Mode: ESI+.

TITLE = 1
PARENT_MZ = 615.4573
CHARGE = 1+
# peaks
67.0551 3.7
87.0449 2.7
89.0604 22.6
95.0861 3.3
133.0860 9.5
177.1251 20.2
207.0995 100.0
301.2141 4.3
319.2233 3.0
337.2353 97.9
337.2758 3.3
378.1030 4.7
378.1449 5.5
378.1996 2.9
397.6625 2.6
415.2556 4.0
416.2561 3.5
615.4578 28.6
Fragments with one fitting formula: 89.0604 C4H9O2+. Formula candidates: C33H63N2O8+ (78% of fragment height). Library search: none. Retention time: 434 s.

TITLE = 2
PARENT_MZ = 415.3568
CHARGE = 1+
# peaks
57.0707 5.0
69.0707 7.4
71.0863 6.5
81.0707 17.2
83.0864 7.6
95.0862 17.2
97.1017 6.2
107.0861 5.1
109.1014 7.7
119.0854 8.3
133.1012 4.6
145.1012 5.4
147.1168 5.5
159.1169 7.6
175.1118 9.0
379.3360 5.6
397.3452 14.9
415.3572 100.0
Ion C28H47O2+, likely [M+H]+ of C28H46O2; structure open. Likely class: Steroids and steroid derivatives. Retention time: 420 s.
Ranked candidates for C28H46O2 [M+H]+: 7-Ketocampesterol, CC(C)C(C)CCC(C)C1CCC2C3C(=O)C=C4CC(O)CCC4(C)C3CCC12C, p=0.12; CC(C)C(C)CCC(C)C1CCC2C3C(C=O)=C4CC(O)CCC4(C)C3CCC12C, p=0.10; 5a-Campestan-3,6-dion, CC(C)C(C)CCC(C)C1CCC2C3CC(=O)C4CC(=O)CCC4(C)C3CCC12C, p=0.04; CCC(CCCC1CCC2C3C(=O)C=C4CC(O)CCC4(C)C3CCC12C)C(C)C, p=0.04; CC(CCCC(C)(C)C)C1CCC2C3C(=O)C=C4CC(O)CCC4(C)C3CCC12C, p=0.03; other, p=0.67
Peak assignments: 415.3572 C28H47O2+ (precursor); 379.3360 C28H43+ loss of 2 H2O; 175.1118 C12H15O+; 159.1169 C12H15+; 147.1168 C11H15+; 145.1012 C11H13+; 133.1012 C10H13+; 119.0854 C9H11+; 109.1014 C8H13+; 107.0861 C8H11+; 97.1017 C7H13+; 95.0862 C7H11+; 83.0864 C6H11+; 81.0707 C6H9+; 71.0863 C5H11+; 69.0707 C5H9+; 57.0707 C4H9+

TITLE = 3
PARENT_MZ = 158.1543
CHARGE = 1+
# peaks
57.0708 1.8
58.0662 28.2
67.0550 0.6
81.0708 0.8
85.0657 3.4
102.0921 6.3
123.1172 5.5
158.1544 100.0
[M+H]+ of C9H19NO, probably 2,2,6,6-Tetramethyl-4-piperidinol, CC1(C)CC(O)CC(C)(C)N1. Retention time: 442 s.
Ranked candidates for C9H19NO [M+H]+: 2,2,6,6-Tetramethyl-4-piperidinol, CC1(C)CC(O)CC(C)(C)N1, p=0.77; other, p=0.23
Peak assignments: 158.1544 C9H20NO+ (precursor); 123.1172 C9H15+ loss of H2O + NH3; 102.0921 C5H12NO+ loss of C4H8; 85.0657 C5H9O+ loss of C4H11N; 58.0662 C3H8N+; 57.0708 C4H9+

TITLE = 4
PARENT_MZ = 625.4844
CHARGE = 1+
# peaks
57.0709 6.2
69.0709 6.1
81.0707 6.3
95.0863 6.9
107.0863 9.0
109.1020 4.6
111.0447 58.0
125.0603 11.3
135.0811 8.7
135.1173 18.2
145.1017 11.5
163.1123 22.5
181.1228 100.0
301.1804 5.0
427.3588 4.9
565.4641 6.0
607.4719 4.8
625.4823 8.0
Ion C40H65O5+, likely [M+H]+ of C40H64O5; structure open. Retention time: 452 s.
Peak assignments: 625.4823 C40H65O5+ (precursor); 607.4719 C40H63O4+ loss of H2O; 565.4641 C38H61O3+ loss of C2H4O2; 427.3588 C29H47O2+; 301.1804 C19H25O3+; 181.1228 C11H17O2+; 163.1123 C11H15O+; 145.1017 C11H13+; 135.1173 C10H15+; 135.0811 C9H11O+; 125.0603 C7H9O2+; 111.0447 C6H7O2+; 109.1020 C8H13+; 107.0863 C8H11+; 95.0863 C7H11+; 81.0707 C6H9+; 69.0709 C5H9+; 57.0709 C4H9+

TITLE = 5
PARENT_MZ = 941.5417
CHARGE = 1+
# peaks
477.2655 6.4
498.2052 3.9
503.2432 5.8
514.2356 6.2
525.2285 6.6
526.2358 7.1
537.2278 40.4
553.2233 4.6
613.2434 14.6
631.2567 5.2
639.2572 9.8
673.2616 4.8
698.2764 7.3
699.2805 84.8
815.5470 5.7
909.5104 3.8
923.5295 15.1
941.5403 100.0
Ion C55H74N4NaO8+, likely [M+Na]+ of C55H74N4O8; structure open. This ion alone may not settle the call. Retention time: 414 s.
Peak assignments: 941.5403 C55H74N4NaO8+ (precursor); 923.5295 C55H72N4NaO7+ loss of H2O; 699.2805 C39H40N4NaO7+; 698.2764 C41H41NNaO8+; 613.2434 C35H34N4NaO5+

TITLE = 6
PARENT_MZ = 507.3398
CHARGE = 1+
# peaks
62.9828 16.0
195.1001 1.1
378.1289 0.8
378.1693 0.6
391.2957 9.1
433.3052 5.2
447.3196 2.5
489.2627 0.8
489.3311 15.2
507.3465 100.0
Losses from the precursor: H2O to 489.3311, C2H4O2 to 447.3196. Formula: undetermined. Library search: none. Retention time: 413 s.

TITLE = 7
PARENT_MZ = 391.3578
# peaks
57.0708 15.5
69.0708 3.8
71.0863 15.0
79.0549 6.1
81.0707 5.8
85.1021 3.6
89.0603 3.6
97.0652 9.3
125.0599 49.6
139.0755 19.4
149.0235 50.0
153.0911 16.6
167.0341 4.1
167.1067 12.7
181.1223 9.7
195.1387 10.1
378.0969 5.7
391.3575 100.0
Tentative composition C26H47O2+. A better scan would help confirm this. Retention time: 448 s.
Peak assignments: 391.3575 C26H47O2+ (precursor); 195.1387 C12H19O2+; 181.1223 C11H17O2+; 167.1067 C10H15O2+; 153.0911 C9H13O2+; 139.0755 C8H11O2+; 125.0599 C7H9O2+; 97.0652 C6H9O+; 85.1021 C6H13+; 81.0707 C6H9+; 79.0549 C6H7+; 71.0863 C5H11+; 69.0708 C5H9+; 57.0708 C4H9+

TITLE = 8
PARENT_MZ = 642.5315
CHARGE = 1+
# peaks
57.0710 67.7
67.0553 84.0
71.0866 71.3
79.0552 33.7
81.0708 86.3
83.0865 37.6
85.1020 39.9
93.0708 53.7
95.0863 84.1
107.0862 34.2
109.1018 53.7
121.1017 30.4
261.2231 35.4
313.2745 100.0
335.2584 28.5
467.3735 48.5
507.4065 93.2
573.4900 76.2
Formula candidates: C37H72NO7+ (93% of fragment height). Under C37H72NO7+: peaks explained: 467.3735 C28H51O5+, 335.2584 C21H35O3+, 313.2745 C19H37O3+, 261.2231 C18H29O+, 109.1018 C8H13+, 107.0862 C8H11+, 95.0863 C7H11+, 93.0708 C7H9+, 85.1020 C6H13+, 83.0865 C6H11+, 81.0708 C6H9+, 79.0552 C6H7+, 71.0866 C5H11+, 67.0553 C5H7+, 57.0710 C4H9+. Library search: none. Retention time: 453 s.

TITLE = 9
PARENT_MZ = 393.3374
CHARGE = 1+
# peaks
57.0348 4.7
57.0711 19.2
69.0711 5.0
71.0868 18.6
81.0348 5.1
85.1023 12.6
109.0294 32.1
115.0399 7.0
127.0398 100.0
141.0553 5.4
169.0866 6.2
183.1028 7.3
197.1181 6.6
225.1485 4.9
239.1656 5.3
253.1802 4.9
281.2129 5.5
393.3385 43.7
Composition C25H45O3+; not identified further. A better scan would help confirm this. Retention time: 436 s.
Peak assignments: 393.3385 C25H45O3+ (precursor); 281.2129 C17H29O3+; 253.1802 C15H25O3+; 239.1656 C14H23O3+; 225.1485 C13H21O3+; 197.1181 C11H17O3+; 183.1028 C10H15O3+; 169.0866 C9H13O3+; 141.0553 C7H9O3+; 127.0398 C6H7O3+; 115.0399 C5H7O3+; 109.0294 C6H5O2+; 85.1023 C6H13+; 71.0868 C5H11+; 69.0711 C5H9+

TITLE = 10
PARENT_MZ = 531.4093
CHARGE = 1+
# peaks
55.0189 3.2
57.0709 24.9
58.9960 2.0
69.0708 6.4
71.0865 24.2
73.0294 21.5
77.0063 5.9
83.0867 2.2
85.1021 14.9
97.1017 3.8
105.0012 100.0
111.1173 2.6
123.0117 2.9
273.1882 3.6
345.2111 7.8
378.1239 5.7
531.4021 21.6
Likely CCCCCCCCCCCCOC(=O)CCSCCC(=O)OCCCCCCC(O)CCCCC or a close isomer (C30H58O5S, [M+H]+). Likely class: Carboxylic acids and derivatives. Retention time: 454 s.
Ranked candidates for C30H58O5S [M+H]+: Didodecyl 3,3'-sulphinylbispropionate, CCCCCCCCCCCCOC(=O)CC[S+]([O-])CCC(=O)OCCCCCCCCCCCC, p=0.30; CCCCCCCCCCCCOC(=O)CCSCCC(=O)OCCCCCCC(O)CCCCC, p=0.05; CCCCCCCCCCCCOC(=O)CCSCC(O)C(=O)OCCCCCCCCCCCC, p=0.04; CC(C)CCCCCCCCCOC(=O)CC[S+]([O-])CCC(=O)OCCCCCCCCCC(C)C (in silico), p=0.03; CCCCCCCCCCCCOC(=O)CCSCCC(=O)OCCCCCCCCCCCCO (in silico), p=0.03; other, p=0.55
Peak assignments: 345.2111 C18H33O4S+; 105.0012 C3H5O2S+; 85.1021 C6H13+; 77.0063 C2H5OS+; 73.0294 C3H5O2+; 71.0865 C5H11+; 69.0708 C5H9+; 57.0709 C4H9+

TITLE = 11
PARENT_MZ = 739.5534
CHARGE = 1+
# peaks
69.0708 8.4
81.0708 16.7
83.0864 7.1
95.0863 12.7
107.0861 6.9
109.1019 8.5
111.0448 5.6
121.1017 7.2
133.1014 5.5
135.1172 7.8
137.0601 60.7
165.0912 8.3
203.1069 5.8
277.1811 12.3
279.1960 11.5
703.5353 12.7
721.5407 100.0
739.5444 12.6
Tentative composition C46H75O7+. Retention time: 438 s.
Peak assignments: 721.5407 C46H73O6+ loss of H2O; 703.5353 C46H71O5+ loss of 2 H2O; 279.1960 C17H27O3+; 277.1811 C17H25O3+; 203.1069 C13H15O2+; 165.0912 C10H13O2+; 137.0601 C8H9O2+; 135.1172 C10H15+; 133.1014 C10H13+; 111.0448 C6H7O2+; 109.1019 C8H13+; 107.0861 C8H11+; 95.0863 C7H11+; 83.0864 C6H11+; 81.0708 C6H9+; 69.0708 C5H9+

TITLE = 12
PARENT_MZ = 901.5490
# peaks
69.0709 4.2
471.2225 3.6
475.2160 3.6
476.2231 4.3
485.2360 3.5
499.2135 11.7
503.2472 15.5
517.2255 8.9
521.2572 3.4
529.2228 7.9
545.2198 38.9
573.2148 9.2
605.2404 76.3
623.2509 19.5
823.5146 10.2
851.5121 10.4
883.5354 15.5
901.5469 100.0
Ion C55H73N4O7+, likely [M+H]+ of C55H72N4O7; structure open. Retention time: 443 s.
Ranked candidates for C55H72N4O7 [M+H]+: C=Cc1c(C)c2cc3nc(c4c5[nH]c(cc6nc(cc1[nH]2)C(C=O)=C6CC)c(C)c5C(=O)C4(O)C(=O)OC)C(CCC(=O)OCC=C(C)CCCC(C)CCCC(C)CCCC(C)C)C3C, p=0.30; C=Cc1c(C)c2cc3nc(c4c5[nH]c(cc6nc(cc1[nH]2)C(C=O)=C6CC)c(C)c5C(=O)C4C(=O)OC)C(CCC(=O)OCC=C(C)CCCC(C)CCCC(C)CCCC(C)C)C3(C)O (in silico), p=0.03; other, p=0.67
Peak assignments: 901.5469 C55H73N4O7+ (precursor); 883.5354 C55H71N4O6+ loss of H2O; 851.5121 C54H67N4O5+ loss of CH6O2; 623.2509 C35H35N4O7+; 605.2404 C35H33N4O6+; 573.2148 C34H29N4O5+; 545.2198 C33H29N4O4+; 476.2231 C32H30NO3+; 471.2225 C31H27N4O+; 69.0709 C5H9+

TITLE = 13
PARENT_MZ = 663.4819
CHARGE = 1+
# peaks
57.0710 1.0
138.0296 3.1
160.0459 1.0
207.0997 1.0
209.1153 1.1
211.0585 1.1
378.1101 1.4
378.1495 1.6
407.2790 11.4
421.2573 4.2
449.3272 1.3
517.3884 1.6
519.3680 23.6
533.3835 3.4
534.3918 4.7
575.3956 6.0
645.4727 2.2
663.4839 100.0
Ion C37H68NaO8+, likely [M+Na]+ of C37H68O8; structure open. Retention time: 428 s.
Ranked candidates for C37H68O8 [M+Na]+: CCCCC(CC)C(=O)OCC(COC(=O)C(CC)CCCC)(COC(=O)C(CC)CCCC)COC(=O)C(CC)CCCC, p=0.17; [3-octanoyloxy-2,2-bis(octanoyloxymethyl)propyl] octanoate, CCCCCCCC(=O)OCC(COC(=O)CCCCCCC)(COC(=O)CCCCCCC)COC(=O)CCCCCCC, p=0.17; 6,16,22,32-tetrahydroxyheptatriacontane-8,14,24,30-tetrone, CCCCCC(O)CC(=O)CCCCCC(=O)CC(O)CCCCCC(O)CC(=O)CCCCCC(=O)CC(O)CCCCC, p=0.06; CC(C)CCCCC(=O)OCC(COC(=O)CCCCC(C)C)(COC(=O)CCCCC(C)C)COC(=O)CCCCC(C)C, p=0.05; other, p=0.55
Peak assignments: 663.4839 C37H68NaO8+ (precursor); 645.4727 C37H66NaO7+ loss of H2O; 575.3956 C32H56NaO7+ loss of C5H12O; 533.3835 C30H54NaO6+; 519.3680 C29H52NaO6+; 517.3884 C30H54NaO5+; 421.2573 C22H38NaO6+; 211.0585 C8H12NaO5+; 209.1153 C10H18NaO3+; 207.0997 C10H16NaO3+; 57.0710 C4H9+

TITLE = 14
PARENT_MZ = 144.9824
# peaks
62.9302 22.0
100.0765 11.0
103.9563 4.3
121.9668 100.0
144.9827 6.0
Likely inorganic or metal-containing ion. A better scan would help confirm this. Retention time: 439 s.

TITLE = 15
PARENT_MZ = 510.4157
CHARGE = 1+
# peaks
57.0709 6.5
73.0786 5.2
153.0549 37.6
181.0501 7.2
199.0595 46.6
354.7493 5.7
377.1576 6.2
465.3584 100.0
Tentative composition C30H56NO5+. Retention time: 417 s.
Peak assignments: 465.3584 C28H49O5+ loss of C2H7N; 181.0501 C9H9O4+; 153.0549 C8H9O3+; 57.0709 C4H9+

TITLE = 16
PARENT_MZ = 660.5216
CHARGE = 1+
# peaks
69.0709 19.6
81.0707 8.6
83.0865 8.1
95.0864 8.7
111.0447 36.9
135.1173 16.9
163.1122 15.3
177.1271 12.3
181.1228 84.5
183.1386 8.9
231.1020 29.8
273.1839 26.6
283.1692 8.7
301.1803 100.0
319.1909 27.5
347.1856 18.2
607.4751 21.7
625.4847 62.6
Tentative composition C40H70NO6+. Retention time: 453 s.
Ranked candidates for C40H66O6 [M+NH4]+: Cc1c(C)c2c(c(C)c1OCC(=O)CC(CCC(=O)C(C)C)C(=O)O)CCC(C)(CCCC(C)CCCC(C)CCCC(C)C)O2, p=0.11; other, p=0.89
Peak assignments: 625.4847 C40H65O5+ loss of H2O + NH3; 607.4751 C40H63O4+ loss of 2 H2O + NH3; 347.1856 C20H27O5+; 319.1909 C19H27O4+; 301.1803 C19H25O3+; 283.1692 C19H23O2+; 231.1020 C14H15O3+; 183.1386 C11H19O2+; 181.1228 C11H17O2+; 177.1271 C12H17O+; 163.1122 C11H15O+; 135.1173 C10H15+; 111.0447 C6H7O2+; 95.0864 C7H11+; 83.0865 C6H11+; 81.0707 C6H9+; 69.0709 C5H9+

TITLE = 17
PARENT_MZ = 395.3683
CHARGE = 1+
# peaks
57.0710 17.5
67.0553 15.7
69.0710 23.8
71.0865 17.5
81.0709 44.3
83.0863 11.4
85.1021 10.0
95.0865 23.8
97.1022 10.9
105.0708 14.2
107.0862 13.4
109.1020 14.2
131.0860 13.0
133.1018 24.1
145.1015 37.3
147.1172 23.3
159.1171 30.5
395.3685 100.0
Ion C29H47+, likely [M+H-2H2O]+ of C29H50O2; structure open. Retention time: 431 s.
Peak assignments: 395.3685 C29H47+ (precursor); 159.1171 C12H15+; 147.1172 C11H15+; 145.1015 C11H13+; 133.1018 C10H13+; 131.0860 C10H11+; 109.1020 C8H13+; 107.0862 C8H11+; 105.0708 C8H9+; 97.1022 C7H13+; 95.0865 C7H11+; 85.1021 C6H13+; 83.0863 C6H11+; 81.0709 C6H9+; 71.0865 C5H11+; 69.0710 C5H9+; 67.0553 C5H7+; 57.0710 C4H9+

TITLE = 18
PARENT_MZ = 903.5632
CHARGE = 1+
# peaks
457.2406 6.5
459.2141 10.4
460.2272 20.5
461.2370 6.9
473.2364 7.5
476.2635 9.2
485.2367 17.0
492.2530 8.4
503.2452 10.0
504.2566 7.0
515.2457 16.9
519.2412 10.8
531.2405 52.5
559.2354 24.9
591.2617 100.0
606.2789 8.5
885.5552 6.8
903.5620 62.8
Ion C55H75N4O7+, likely [M+H]+ of C55H74N4O7; structure open. Likely class: Tetrapyrroles and derivatives. Retention time: 442 s.
Peak assignments: 903.5620 C55H75N4O7+ (precursor); 885.5552 C55H73N4O6+ loss of H2O; 591.2617 C35H35N4O5+; 559.2354 C34H31N4O4+; 504.2566 C34H34NO3+; 476.2635 C26H38NO7+; 461.2370 C30H29N4O+

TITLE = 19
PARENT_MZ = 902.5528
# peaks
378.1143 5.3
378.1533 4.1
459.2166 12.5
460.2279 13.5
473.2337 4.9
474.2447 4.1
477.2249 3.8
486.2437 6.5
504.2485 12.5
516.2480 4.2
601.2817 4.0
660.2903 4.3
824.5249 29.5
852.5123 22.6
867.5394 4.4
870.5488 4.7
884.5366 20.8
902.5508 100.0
Ion C55H73N4O7+, likely [M+H]+ of C55H72N4O7; structure open. What was isolated is the M+1 isotope of that ion. Retention time: 434 s.

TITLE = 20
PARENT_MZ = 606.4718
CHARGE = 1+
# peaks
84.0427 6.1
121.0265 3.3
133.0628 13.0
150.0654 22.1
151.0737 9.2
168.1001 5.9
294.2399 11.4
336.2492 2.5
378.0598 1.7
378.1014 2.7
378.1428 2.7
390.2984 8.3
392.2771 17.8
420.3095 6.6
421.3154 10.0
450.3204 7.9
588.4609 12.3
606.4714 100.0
Tentative composition C36H64NO6+. This ion alone may not settle the call. Retention time: 417 s.

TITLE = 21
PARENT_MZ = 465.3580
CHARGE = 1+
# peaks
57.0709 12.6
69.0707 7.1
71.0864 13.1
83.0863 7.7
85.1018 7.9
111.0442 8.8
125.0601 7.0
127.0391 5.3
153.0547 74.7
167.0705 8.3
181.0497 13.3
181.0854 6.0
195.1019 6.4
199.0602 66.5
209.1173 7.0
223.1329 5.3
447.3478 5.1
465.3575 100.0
Tentative composition C28H49O5+. Retention time: 416 s.
Peak assignments: 465.3575 C28H49O5+ (precursor); 447.3478 C28H47O4+ loss of H2O; 223.1329 C13H19O3+; 209.1173 C12H17O3+; 199.0602 C9H11O5+; 195.1019 C11H15O3+; 181.0497 C9H9O4+; 167.0705 C9H11O3+; 153.0547 C8H9O3+; 127.0391 C6H7O3+; 125.0601 C7H9O2+; 111.0442 C6H7O2+; 85.1018 C6H13+; 83.0863 C6H11+; 71.0864 C5H11+; 69.0707 C5H9+; 57.0709 C4H9+

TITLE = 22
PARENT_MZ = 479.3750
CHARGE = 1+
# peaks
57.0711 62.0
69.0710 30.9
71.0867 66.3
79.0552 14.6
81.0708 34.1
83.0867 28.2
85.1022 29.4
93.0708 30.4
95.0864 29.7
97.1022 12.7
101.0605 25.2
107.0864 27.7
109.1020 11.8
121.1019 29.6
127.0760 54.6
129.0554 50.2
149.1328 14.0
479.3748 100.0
Tentative composition C29H51O5+. This ion alone may not settle the call. Retention time: 429 s.
Peak assignments: 479.3748 C29H51O5+ (precursor); 149.1328 C11H17+; 129.0554 C6H9O3+; 127.0760 C7H11O2+; 109.1020 C8H13+; 107.0864 C8H11+; 101.0605 C5H9O2+; 97.1022 C7H13+; 95.0864 C7H11+; 93.0708 C7H9+; 85.1022 C6H13+; 83.0867 C6H11+; 81.0708 C6H9+; 79.0552 C6H7+; 71.0867 C5H11+; 69.0710 C5H9+

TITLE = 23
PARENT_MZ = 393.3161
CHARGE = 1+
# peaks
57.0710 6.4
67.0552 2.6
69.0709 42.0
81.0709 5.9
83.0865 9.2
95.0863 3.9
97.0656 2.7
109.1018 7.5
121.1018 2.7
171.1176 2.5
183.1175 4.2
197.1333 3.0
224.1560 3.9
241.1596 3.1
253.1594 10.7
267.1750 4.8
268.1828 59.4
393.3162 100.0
[M+H]+ of C28H40O; best candidate, uncertain: Ergosta-4,6,8(14),22-tetraen-3-one, CC(C)C(C)C=CC(C)C1CCC2=C3C=CC4=CC(=O)CCC4(C)C3CCC21C. Retention time: 445 s.
Ranked candidates for C28H40O [M+H]+: Ergosta-4,6,8(14),22-tetraen-3-one, CC(C)C(C)C=CC(C)C1CCC2=C3C=CC4=CC(=O)CCC4(C)C3CCC21C, p=0.68; other, p=0.32
Peak assignments: 393.3162 C28H41O+ (precursor); 268.1828 C19H24O+•; 267.1750 C19H23O+; 253.1594 C18H21O+; 241.1596 C17H21O+; 197.1333 C15H17+; 183.1175 C14H15+; 171.1176 C13H15+; 109.1018 C8H13+; 97.0656 C6H9O+; 95.0863 C7H11+; 83.0865 C6H11+; 81.0709 C6H9+; 69.0709 C5H9+; 67.0552 C5H7+; 57.0710 C4H9+

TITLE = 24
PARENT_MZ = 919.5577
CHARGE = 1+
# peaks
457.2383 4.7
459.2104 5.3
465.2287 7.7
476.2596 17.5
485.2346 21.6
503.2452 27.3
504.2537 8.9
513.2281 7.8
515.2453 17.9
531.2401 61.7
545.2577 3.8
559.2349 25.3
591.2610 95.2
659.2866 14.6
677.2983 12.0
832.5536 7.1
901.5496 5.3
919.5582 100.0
Ion C55H75N4O8+, likely [M+H]+ of C55H74N4O8; structure open. Retention time: 417 s.
Peak assignments: 919.5582 C55H75N4O8+ (precursor); 901.5496 C55H73N4O7+ loss of H2O; 677.2983 C39H41N4O7+; 659.2866 C41H41NO7+•; 591.2610 C35H35N4O5+; 476.2596 C33H34NO2+

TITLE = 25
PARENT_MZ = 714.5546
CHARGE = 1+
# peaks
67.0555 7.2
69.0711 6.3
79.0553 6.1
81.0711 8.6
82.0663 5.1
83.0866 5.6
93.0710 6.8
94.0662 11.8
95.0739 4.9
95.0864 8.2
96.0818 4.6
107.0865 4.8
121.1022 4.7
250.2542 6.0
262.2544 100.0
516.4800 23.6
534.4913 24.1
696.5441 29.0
A weak lead: HexCer 34:2;O3, C40H75NO9, [M+H]+. Retention time: 446 s.
Peak assignments: 696.5441 C40H74NO8+ loss of H2O; 534.4913 C34H64NO3+; 516.4800 C34H62NO2+; 262.2544 C18H32N+; 250.2542 C17H32N+; 107.0865 C8H11+; 96.0818 C6H10N+; 95.0864 C7H11+; 94.0662 C6H8N+; 93.0710 C7H9+; 83.0866 C6H11+; 82.0663 C5H8N+; 81.0711 C6H9+; 79.0553 C6H7+; 69.0711 C5H9+

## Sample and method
Organism: Bruguiera cylindrica
Mass spectrometer: Q Exactive
Preparation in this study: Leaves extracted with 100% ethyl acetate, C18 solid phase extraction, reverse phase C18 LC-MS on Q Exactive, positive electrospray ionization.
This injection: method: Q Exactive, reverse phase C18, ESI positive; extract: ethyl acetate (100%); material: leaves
Dataset: sdiv ecometabolomics toydataset
